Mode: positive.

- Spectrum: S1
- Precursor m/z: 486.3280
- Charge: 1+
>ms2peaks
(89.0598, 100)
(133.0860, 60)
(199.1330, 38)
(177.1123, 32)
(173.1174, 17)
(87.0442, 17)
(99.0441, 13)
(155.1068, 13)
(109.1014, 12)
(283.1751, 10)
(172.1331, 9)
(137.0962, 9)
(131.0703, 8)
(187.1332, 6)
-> Best ion formula, uncertain: C22H48NO10+. Confidence 0.57. tR 6.8 min.
Fragment ions: m/z 283.1751 C12H27O7+ | m/z 199.1330 C11H19O3+ | m/z 187.1332 C10H19O3+ | m/z 177.1123 C8H17O4+ | m/z 173.1174 C9H17O3+ | m/z 172.1331 C9H18NO2+ | m/z 155.1068 C9H15O2+ | m/z 137.0962 C9H13O+ | m/z 133.0860 C6H13O3+ | m/z 131.0703 C6H11O3+ | m/z 109.1014 C8H13+ | m/z 99.0441 C5H7O2+ | m/z 89.0598 C4H9O2+ | m/z 87.0442 C4H7O2+

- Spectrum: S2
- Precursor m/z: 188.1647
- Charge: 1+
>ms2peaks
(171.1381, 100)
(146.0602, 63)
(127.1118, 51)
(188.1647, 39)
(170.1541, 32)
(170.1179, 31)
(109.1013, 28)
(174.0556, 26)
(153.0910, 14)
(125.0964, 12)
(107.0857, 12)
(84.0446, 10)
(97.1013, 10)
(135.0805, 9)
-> Likely formula C10H21NO2 ([M+H]+, ion C10H22NO2+). Confidence 0.85. tR 6.6 min.
Fragment ions: m/z 188.1647 C10H22NO2+ precursor | m/z 171.1381 C10H19O2+ | m/z 170.1541 C10H20NO+ | m/z 127.1118 C8H15O+ | m/z 125.0964 C8H13O+ | m/z 109.1013 C8H13+ | m/z 107.0857 C8H11+ | m/z 97.1013 C7H13+ | m/z 84.0446 C4H6NO+

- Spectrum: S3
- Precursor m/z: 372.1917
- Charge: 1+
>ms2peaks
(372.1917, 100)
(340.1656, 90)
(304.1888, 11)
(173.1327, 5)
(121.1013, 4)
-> Neutral losses: CH4O to 340.1656. Fragments with one fitting formula: 173.1327 C13H17+. Ranked ion formulas (unconfirmed): C20H26N3O4+ (score 0.13, explains 77%). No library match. tR 9.0 min.

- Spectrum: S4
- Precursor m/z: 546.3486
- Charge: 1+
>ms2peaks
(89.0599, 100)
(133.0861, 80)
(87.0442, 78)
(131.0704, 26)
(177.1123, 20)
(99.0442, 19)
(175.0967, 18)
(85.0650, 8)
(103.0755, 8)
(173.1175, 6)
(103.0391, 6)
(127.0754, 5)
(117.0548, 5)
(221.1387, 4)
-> Likely formula C24H48O12 ([M+NH4]+, ion C24H52NO12+). Confidence 0.87. tR 5.6 min.
Fragment ions: m/z 221.1387 C10H21O5+ | m/z 177.1123 C8H17O4+ | m/z 175.0967 C8H15O4+ | m/z 173.1175 C9H17O3+ | m/z 133.0861 C6H13O3+ | m/z 131.0704 C6H11O3+ | m/z 127.0754 C7H11O2+ | m/z 117.0548 C5H9O3+ | m/z 103.0755 C5H11O2+ | m/z 103.0391 C4H7O3+ | m/z 99.0442 C5H7O2+ | m/z 89.0599 C4H9O2+ | m/z 87.0442 C4H7O2+ | m/z 85.0650 C5H9O+
Candidates, with the chance of each: C=COCCOCCOCCOCCOCCOCCOCCOCCOCCOCCOCCO as [M+NH4]+: 0.32 | C1COCCOCCOCCOCCOCCOCCOCCOCCOCCOCCOCCO1 as [M+NH4]+: 0.07 | NCCOCCOCCOCCOCCOCCOCCOCCOCCOCCOCCOCCO as [M+H]+: 0.05 | C=CCOCC(O)COCCOCCOCCOCCOCCOCCOCCOCCOCCO as [M+NH4]+ (in silico): 0.03 | something else: 0.53

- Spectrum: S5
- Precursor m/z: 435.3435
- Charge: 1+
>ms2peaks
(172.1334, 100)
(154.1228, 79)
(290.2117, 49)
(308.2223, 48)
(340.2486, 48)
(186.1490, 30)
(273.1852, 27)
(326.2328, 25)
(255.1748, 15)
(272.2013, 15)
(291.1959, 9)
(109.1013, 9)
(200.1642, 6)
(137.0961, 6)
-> Fragments with one fitting formula: 172.1334 C9H18NO2+, 154.1228 C9H16NO+, 137.0961 C9H13O+, 109.1013 C8H13+. Formula: undetermined. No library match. tR 7.9 min.

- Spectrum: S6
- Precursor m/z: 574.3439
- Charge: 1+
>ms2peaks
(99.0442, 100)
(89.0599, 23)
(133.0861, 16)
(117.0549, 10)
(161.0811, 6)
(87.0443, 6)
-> [M+NH4]+ of C25H48O13, probably C=CC(=O)OCCOCCOCCOCCOCCOCCOCCOCCOCCOCCOCCO. Likely class: Carboxylic acids and derivatives. Confidence 0.72. tR 5.7 min.
Fragment ions: m/z 161.0811 C7H13O4+ | m/z 133.0861 C6H13O3+ | m/z 117.0549 C5H9O3+ | m/z 99.0442 C5H7O2+ (*CCOC(=O)C=C) | m/z 89.0599 C4H9O2+ | m/z 87.0443 C4H7O2+
Candidates for C25H48O13 [M+NH4]+, with the chance of each: C=CC(=O)OCCOCCOCCOCCOCCOCCOCCOCCOCCOCCOCCO: 0.72 | something else: 0.28

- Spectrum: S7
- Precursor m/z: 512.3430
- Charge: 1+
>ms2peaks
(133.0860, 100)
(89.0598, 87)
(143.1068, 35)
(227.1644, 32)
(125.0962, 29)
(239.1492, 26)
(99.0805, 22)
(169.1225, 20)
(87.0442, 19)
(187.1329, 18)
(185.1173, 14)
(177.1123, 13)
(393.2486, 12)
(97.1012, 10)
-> Best ion formula, uncertain: C24H50NO10+. Confidence 0.86. tR 7.9 min.
Fragment ions: m/z 393.2486 C19H37O8+ | m/z 239.1492 C10H23O6+ | m/z 227.1644 C13H23O3+ | m/z 187.1329 C10H19O3+ | m/z 185.1173 C10H17O3+ | m/z 177.1123 C8H17O4+ | m/z 169.1225 C10H17O2+ | m/z 143.1068 C8H15O2+ | m/z 133.0860 C6H13O3+ | m/z 125.0962 C8H13O+ | m/z 99.0805 C6H11O+ | m/z 97.1012 C7H13+ | m/z 89.0598 C4H9O2+ | m/z 87.0442 C4H7O2+

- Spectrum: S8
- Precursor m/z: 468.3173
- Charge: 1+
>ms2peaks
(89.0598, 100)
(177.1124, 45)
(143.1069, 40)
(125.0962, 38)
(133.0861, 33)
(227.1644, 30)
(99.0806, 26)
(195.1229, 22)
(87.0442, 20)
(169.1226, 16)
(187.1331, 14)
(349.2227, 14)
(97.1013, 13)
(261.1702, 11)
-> Best ion formula, uncertain: C22H46NO9+. Confidence 0.60. tR 7.8 min.
Fragment ions: m/z 349.2227 C17H33O7+ | m/z 261.1702 C13H25O5+ | m/z 227.1644 C13H23O3+ | m/z 195.1229 C8H19O5+ | m/z 187.1331 C10H19O3+ | m/z 177.1124 C8H17O4+ | m/z 169.1226 C10H17O2+ | m/z 143.1069 C8H15O2+ | m/z 133.0861 C6H13O3+ | m/z 125.0962 C8H13O+ | m/z 99.0806 C6H11O+ | m/z 97.1013 C7H13+ | m/z 89.0598 C4H9O2+ | m/z 87.0442 C4H7O2+

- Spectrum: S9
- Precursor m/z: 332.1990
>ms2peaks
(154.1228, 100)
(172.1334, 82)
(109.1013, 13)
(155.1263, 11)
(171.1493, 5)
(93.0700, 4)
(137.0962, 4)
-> Fragments with one fitting formula: 172.1334 C9H18NO2+, 171.1493 C9H19N2O+, 154.1228 C9H16NO+, 109.1013 C8H13+. Ranked ion formulas (unconfirmed): C17H31ClNO3+ (score 0.12, explains 86%). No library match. tR 8.5 min.

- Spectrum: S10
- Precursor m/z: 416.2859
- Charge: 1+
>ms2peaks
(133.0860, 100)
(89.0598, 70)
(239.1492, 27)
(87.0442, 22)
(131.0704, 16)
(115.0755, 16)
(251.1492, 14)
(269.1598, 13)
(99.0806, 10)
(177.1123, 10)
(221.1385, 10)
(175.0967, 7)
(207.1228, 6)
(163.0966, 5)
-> Likely formula C18H38O9 ([M+NH4]+, ion C18H42NO9+). Likely class: Organooxygen compounds. Confidence 0.74. tR 5.6 min.
Fragment ions: m/z 269.1598 C11H25O7+ | m/z 239.1492 C10H23O6+ | m/z 221.1385 C10H21O5+ | m/z 207.1228 C9H19O5+ | m/z 177.1123 C8H17O4+ | m/z 175.0967 C8H15O4+ | m/z 163.0966 C7H15O4+ | m/z 133.0860 C6H13O3+ | m/z 131.0704 C6H11O3+ | m/z 115.0755 C6H11O2+ | m/z 99.0806 C6H11O+ | m/z 89.0598 C4H9O2+ | m/z 87.0442 C4H7O2+
Candidates for C18H38O9 [M+NH4]+, with the chance of each: OCCOCCOCCOCCCCOCCOCCOCCOCCO: 0.20 | OCCOCCOCCOCCCOCCCOCCOCCOCCO: 0.18 | something else: 0.62

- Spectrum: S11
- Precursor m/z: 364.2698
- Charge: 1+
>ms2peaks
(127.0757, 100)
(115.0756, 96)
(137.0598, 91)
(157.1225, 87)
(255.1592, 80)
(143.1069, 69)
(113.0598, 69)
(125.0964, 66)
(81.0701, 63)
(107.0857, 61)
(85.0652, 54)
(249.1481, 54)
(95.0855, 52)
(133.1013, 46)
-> Ranked ion formulas (unconfirmed): C18H38NO6+ (score 0.78, explains 89%). Assuming C18H38NO6+: assigned ions: 157.1225 C9H17O2+, 143.1069 C8H15O2+, 137.0598 C8H9O2+, 133.1013 C10H13+, 127.0757 C7H11O2+, 125.0964 C8H13O+, 115.0756 C6H11O2+, 113.0598 C6H9O2+, 107.0857 C8H11+, 95.0855 C7H11+, 85.0652 C5H9O+, 81.0701 C6H9+. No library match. tR 9.0 min.

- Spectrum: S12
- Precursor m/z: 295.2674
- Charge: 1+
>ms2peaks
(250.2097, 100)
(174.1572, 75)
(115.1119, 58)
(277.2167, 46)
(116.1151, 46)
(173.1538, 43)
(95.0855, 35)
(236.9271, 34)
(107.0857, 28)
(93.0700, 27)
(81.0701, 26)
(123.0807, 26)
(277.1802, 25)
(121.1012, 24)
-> Likely formula C15H32O4 ([M+NH4]+, ion C15H36NO4+). The selected precursor is its M+1 isotope peak. Confidence 0.80. tR 8.2 min.

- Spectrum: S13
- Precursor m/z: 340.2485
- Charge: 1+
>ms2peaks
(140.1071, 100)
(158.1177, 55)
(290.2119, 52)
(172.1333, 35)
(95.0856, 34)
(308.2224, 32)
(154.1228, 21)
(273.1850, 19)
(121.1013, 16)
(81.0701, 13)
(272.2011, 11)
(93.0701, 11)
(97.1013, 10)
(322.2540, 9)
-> Composition C19H34NO4+; not identified further. This scan alone may not settle the call. Confidence 0.96. tR 9.0 min.
Fragment ions: m/z 308.2224 C18H30NO3+ | m/z 290.2119 C18H28NO2+ | m/z 273.1850 C18H25O2+ | m/z 272.2011 C18H26NO+ | m/z 172.1333 C9H18NO2+ | m/z 158.1177 C8H16NO2+ | m/z 154.1228 C9H16NO+ | m/z 121.1013 C9H13+ | m/z 97.1013 C7H13+ | m/z 95.0856 C7H11+ | m/z 93.0701 C7H9+ | m/z 81.0701 C6H9+

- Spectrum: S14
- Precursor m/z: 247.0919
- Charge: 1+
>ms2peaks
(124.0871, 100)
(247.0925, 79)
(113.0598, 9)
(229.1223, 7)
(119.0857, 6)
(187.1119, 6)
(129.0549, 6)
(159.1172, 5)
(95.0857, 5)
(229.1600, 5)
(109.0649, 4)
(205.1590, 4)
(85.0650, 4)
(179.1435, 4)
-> Fragments with one fitting formula: 129.0549 C6H9O3+, 124.0871 C6H10N3+, 119.0857 C9H11+, 113.0598 C6H9O2+. Formula: undetermined. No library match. tR 7.2 min.

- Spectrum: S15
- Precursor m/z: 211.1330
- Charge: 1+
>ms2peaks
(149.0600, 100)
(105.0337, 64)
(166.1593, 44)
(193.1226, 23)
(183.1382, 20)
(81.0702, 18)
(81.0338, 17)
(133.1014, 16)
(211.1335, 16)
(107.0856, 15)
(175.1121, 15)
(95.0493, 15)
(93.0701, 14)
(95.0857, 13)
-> Likely formula C12H18O3 ([M+H]+, ion C12H19O3+). Confidence 0.85. tR 7.5 min.
Fragment ions: m/z 211.1335 C12H19O3+ precursor | m/z 193.1226 C12H17O2+ | m/z 183.1382 C11H19O2+ | m/z 175.1121 C12H15O+ | m/z 149.0600 C9H9O2+ | m/z 133.1014 C10H13+ | m/z 107.0856 C8H11+ | m/z 105.0337 C7H5O+ | m/z 95.0857 C7H11+ | m/z 95.0493 C6H7O+ | m/z 93.0701 C7H9+ | m/z 81.0702 C6H9+ | m/z 81.0338 C5H5O+
Candidates for C12H18O3 [M+H]+, with the chance of each: Jasmonic acid, CCC=CCC1C(=O)CCC1CC(=O)O: 0.12 | 2-furan-octanoic acid, O=C(O)CCCCCCCc1ccco1: 0.03 | something else: 0.85

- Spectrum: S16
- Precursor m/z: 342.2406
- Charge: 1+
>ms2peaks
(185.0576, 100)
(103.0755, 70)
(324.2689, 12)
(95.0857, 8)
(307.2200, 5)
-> Fragments with one fitting formula: 103.0755 C5H11O2+, 95.0857 C7H11+. Formula: undetermined. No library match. tR 9.5 min.

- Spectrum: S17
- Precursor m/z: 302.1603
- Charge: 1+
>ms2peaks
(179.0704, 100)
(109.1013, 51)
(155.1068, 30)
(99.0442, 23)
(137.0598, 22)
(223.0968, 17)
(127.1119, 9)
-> Likely formula C14H20O6 ([M+NH4]+, ion C14H24NO6+). This scan alone may not settle the call. Confidence 0.89. tR 6.5 min.
Fragment ions: m/z 223.0968 C12H15O4+ | m/z 155.1068 C9H15O2+ | m/z 137.0598 C8H9O2+ | m/z 127.1119 C8H15O+ | m/z 109.1013 C8H13+ | m/z 99.0442 C5H7O2+

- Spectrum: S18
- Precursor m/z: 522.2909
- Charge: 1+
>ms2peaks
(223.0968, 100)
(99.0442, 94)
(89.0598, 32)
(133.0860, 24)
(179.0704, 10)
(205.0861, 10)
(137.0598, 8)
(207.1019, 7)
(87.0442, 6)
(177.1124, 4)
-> Likely formula C24H40O11 ([M+NH4]+, ion C24H44NO11+). This scan alone may not settle the call. Confidence 0.92. tR 7.3 min.
Fragment ions: m/z 223.0968 C12H15O4+ | m/z 207.1019 C12H15O3+ | m/z 205.0861 C12H13O3+ | m/z 179.0704 C10H11O3+ | m/z 177.1124 C8H17O4+ | m/z 137.0598 C8H9O2+ | m/z 133.0860 C6H13O3+ | m/z 99.0442 C5H7O2+ | m/z 89.0598 C4H9O2+ | m/z 87.0442 C4H7O2+
Candidates for C24H40O11 [M+NH4]+, with the chance of each: O=C(O)COCCOCCOCCOCCOCCOCCOCCOCCOc1ccccc1: 0.24 | something else: 0.76

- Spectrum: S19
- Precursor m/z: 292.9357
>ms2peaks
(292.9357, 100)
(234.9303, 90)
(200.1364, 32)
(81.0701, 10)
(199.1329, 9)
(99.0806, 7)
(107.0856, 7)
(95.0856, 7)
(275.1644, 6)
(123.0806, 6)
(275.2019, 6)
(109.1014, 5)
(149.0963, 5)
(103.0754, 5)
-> Fragments with one fitting formula: 81.0701 C6H9+. Formula: undetermined. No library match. tR 8.2 min.

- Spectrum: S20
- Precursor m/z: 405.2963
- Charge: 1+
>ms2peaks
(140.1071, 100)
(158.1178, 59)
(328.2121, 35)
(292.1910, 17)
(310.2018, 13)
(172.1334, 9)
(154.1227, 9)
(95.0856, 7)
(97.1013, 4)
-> Likely formula C20H37NO6 ([M+NH4]+, ion C20H41N2O6+). Confidence 0.73. tR 6.7 min.
Fragment ions: m/z 328.2121 C17H30NO5+ | m/z 310.2018 C17H28NO4+ | m/z 292.1910 C17H26NO3+ | m/z 172.1334 C9H18NO2+ | m/z 158.1178 C8H16NO2+ | m/z 154.1227 C9H16NO+ | m/z 140.1071 C8H14NO+ | m/z 97.1013 C7H13+ | m/z 95.0856 C7H11+

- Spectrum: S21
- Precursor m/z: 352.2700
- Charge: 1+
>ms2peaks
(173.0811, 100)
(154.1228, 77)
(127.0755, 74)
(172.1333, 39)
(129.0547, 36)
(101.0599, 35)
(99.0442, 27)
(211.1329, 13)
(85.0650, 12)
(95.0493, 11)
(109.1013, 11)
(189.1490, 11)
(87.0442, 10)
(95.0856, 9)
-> Ranked ion formulas (unconfirmed): C17H38NO6+ (score 0.73, explains 93%). Assuming C17H38NO6+: peaks explained: 189.1490 C10H21O3+, 173.0811 C8H13O4+, 172.1333 C9H18NO2+, 154.1228 C9H16NO+, 129.0547 C6H9O3+, 127.0755 C7H11O2+, 109.1013 C8H13+, 101.0599 C5H9O2+, 99.0442 C5H7O2+, 95.0856 C7H11+, 95.0493 C6H7O+, 87.0442 C4H7O2+, 85.0650 C5H9O+. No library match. tR 8.8 min.

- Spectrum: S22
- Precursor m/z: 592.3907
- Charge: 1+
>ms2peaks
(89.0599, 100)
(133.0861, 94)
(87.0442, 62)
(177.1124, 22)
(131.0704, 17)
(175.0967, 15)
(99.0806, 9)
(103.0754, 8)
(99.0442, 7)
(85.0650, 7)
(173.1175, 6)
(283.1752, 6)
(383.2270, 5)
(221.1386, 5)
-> [M+NH4]+ of C26H54O13; a weak lead is OCCOCCOCCOCCOCCOCCCCOCCOCCOCCOCCOCCOCCO or something close to it. Confidence 0.50. tR 6.2 min.
Fragment ions: m/z 283.1752 C12H27O7+ | m/z 221.1386 C10H21O5+ | m/z 177.1124 C8H17O4+ | m/z 175.0967 C8H15O4+ | m/z 173.1175 C9H17O3+ | m/z 133.0861 C6H13O3+ | m/z 131.0704 C6H11O3+ | m/z 103.0754 C5H11O2+ | m/z 99.0806 C6H11O+ | m/z 99.0442 C5H7O2+ | m/z 89.0599 C4H9O2+ | m/z 87.0442 C4H7O2+ | m/z 85.0650 C5H9O+

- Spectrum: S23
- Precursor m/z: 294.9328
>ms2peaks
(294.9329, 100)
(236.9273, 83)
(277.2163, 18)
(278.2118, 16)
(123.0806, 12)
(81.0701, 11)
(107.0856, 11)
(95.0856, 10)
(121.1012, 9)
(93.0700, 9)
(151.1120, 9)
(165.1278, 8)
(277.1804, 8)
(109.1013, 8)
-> Fragments with one fitting formula: 93.0700 C7H9+, 81.0701 C6H9+. Formula: undetermined. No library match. tR 8.2 min.

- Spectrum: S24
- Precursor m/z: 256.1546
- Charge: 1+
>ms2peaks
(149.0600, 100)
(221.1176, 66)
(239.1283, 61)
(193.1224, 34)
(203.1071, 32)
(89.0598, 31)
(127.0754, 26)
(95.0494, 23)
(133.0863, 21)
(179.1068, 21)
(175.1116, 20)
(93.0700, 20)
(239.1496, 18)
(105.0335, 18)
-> Likely formula C13H18O4 ([M+NH4]+, ion C13H22NO4+). Confidence 0.96. tR 5.8 min.
Fragment ions: m/z 239.1283 C13H19O4+ | m/z 221.1176 C13H17O3+ | m/z 203.1071 C13H15O2+ | m/z 193.1224 C12H17O2+ | m/z 179.1068 C11H15O2+ | m/z 175.1116 C12H15O+ | m/z 133.0863 C6H13O3+ | m/z 127.0754 C7H11O2+ | m/z 105.0335 C7H5O+ | m/z 95.0494 C6H7O+ | m/z 93.0700 C7H9+ | m/z 89.0598 C4H9O2+

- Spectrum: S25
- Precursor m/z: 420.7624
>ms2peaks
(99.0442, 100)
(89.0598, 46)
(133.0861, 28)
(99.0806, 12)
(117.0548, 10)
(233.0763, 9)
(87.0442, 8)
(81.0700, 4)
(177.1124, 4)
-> Fragments with one fitting formula: 133.0861 C6H13O3+, 117.0548 C5H9O3+, 99.0806 C6H11O+, 99.0442 C5H7O2+, 89.0598 C4H9O2+, 87.0442 C4H7O2+. Formula: undetermined. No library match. tR 6.2 min.

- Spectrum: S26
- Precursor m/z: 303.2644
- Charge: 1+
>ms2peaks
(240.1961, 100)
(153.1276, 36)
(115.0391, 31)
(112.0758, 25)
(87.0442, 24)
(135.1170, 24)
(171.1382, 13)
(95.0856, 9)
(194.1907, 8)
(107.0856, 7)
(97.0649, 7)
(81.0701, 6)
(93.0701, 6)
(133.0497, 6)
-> Best ion formula, uncertain: C16H35N2O3+. Another ion of the same compound would help confirm this. Confidence 0.86. tR 8.2 min.
Fragment ions: m/z 240.1961 C14H26NO2+ | m/z 194.1907 C13H24N+ | m/z 171.1382 C10H19O2+ | m/z 153.1276 C10H17O+ | m/z 135.1170 C10H15+ | m/z 115.0391 C5H7O3+ | m/z 112.0758 C6H10NO+ | m/z 107.0856 C8H11+ | m/z 97.0649 C6H9O+ | m/z 95.0856 C7H11+ | m/z 93.0701 C7H9+ | m/z 87.0442 C4H7O2+ | m/z 81.0701 C6H9+

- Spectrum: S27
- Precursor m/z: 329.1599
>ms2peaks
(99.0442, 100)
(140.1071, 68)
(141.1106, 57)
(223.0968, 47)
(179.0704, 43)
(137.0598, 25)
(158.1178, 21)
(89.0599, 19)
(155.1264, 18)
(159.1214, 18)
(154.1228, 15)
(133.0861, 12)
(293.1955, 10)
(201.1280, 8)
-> Composition C16H25O7+; not identified further. This scan alone may not settle the call. Confidence 0.97. tR 6.7 min.
Fragment ions: m/z 223.0968 C12H15O4+ | m/z 201.1280 C14H17O+ | m/z 179.0704 C10H11O3+ | m/z 137.0598 C8H9O2+ | m/z 133.0861 C6H13O3+ | m/z 99.0442 C5H7O2+ | m/z 89.0599 C4H9O2+
Candidates for C16H26O8 [M+H-H2O]+, with the chance of each: 6-[4-(5-carboxypentanoyloxy)butoxy]-6-oxohexanoic acid, O=C(O)CCCCC(=O)OCCCCOC(=O)CCCCC(=O)O: 0.28 | 6-[3-(5-carboxypentanoyloxy)butoxy]-6-oxohexanoic acid, CC(CCOC(=O)CCCCC(=O)O)OC(=O)CCCCC(=O)O: 0.11 | CC(COC(=O)CCCCC(=O)O)COC(=O)CCCCC(=O)O: 0.11 | something else: 0.50

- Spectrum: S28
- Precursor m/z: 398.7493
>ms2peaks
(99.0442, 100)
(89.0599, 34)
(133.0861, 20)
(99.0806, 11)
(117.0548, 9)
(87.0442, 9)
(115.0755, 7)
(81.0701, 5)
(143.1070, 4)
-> Fragments with one fitting formula: 133.0861 C6H13O3+, 117.0548 C5H9O3+, 115.0755 C6H11O2+, 99.0806 C6H11O+, 99.0442 C5H7O2+, 89.0599 C4H9O2+, 87.0442 C4H7O2+, 81.0701 C6H9+. Formula: undetermined. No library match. tR 6.0 min.

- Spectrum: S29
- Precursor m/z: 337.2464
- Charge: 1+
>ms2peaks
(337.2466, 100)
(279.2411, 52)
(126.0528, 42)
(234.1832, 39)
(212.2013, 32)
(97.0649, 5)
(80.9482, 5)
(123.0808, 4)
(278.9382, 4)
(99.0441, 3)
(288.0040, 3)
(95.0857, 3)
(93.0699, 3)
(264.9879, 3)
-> Best ion formula, uncertain: C17H34N2NaO3+. Confidence 0.59. tR 7.3 min.
Fragment ions: m/z 337.2466 C17H34N2NaO3+ precursor | m/z 279.2411 C15H32N2NaO+ | m/z 234.1832 C13H25NNaO+ | m/z 212.2013 C13H26NO+ | m/z 126.0528 C4H9NNaO2+ | m/z 123.0808 C8H11O+ | m/z 99.0441 C5H7O2+ | m/z 97.0649 C6H9O+ | m/z 95.0857 C7H11+ | m/z 93.0699 C7H9+
Candidates for C17H34N2O3 [M+Na]+, with the chance of each: 2-[3-(decanoylamino)propyl-dimethylazaniumyl]acetate, CCCCCCCCCC(=O)NCCC[N+](C)(C)CC(=O)[O-]: 0.17 | CCCCCCCCCCC(=O)NCCN(CC)CC(=O)O (in silico): 0.05 | something else: 0.78

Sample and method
Source given for the study: environmental samples
Instrument: Q Exactive
Study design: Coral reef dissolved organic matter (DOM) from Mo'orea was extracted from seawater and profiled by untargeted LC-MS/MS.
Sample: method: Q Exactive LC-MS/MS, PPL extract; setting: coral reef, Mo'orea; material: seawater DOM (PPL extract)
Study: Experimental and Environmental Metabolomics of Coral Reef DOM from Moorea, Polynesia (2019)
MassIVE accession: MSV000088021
